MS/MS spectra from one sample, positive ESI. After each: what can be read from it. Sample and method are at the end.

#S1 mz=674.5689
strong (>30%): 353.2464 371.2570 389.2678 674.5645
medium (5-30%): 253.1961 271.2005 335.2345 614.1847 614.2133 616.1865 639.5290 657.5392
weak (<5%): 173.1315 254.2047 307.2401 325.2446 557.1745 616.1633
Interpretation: Losses from the precursor: NH3 to 657.5392, H2O + NH3 to 639.5290. No formula scored well. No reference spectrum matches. Eluted at 5.7 min.

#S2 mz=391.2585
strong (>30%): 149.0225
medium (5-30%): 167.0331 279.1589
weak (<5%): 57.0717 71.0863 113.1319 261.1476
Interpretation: Tentative formulas, best first: C22H35N2O4+ (94% of fragment height). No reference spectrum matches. Eluted at 12.2 min.

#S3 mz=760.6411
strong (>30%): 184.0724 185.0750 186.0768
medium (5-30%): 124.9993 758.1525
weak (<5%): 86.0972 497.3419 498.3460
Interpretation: The ion is C43H88N2O6P+. The selected precursor is its M+1 isotope peak. Eluted at 6.3 min.

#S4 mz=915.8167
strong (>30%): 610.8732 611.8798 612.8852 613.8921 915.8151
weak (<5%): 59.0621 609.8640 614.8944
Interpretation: The ion is C57H107N2O6+. This ion alone may not settle the call. Some main peaks are unassigned, so the spectrum may be mixed. Eluted at 10.5 min.

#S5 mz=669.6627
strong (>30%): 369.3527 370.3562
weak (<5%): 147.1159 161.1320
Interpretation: Tentative formulas, best first: C45H85N2O+ (97% of fragment height). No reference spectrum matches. Eluted at 11.0 min.

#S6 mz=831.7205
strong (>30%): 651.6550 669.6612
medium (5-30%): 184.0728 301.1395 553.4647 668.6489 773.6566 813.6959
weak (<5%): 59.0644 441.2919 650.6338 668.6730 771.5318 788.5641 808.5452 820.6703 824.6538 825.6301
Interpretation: Losses from the precursor: C6H10O5 to 669.6612, C6H12O6 to 651.6550. No formula scored well. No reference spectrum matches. Eluted at 8.3 min.

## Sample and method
Sample origin: Mus musculus
Study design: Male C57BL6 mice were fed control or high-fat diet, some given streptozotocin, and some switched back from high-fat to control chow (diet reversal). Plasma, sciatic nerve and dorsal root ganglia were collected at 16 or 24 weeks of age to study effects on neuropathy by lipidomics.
Strain: C57BL/6
Treatment: control diet
Time: 24 weeks of age
Material: plasma
Study: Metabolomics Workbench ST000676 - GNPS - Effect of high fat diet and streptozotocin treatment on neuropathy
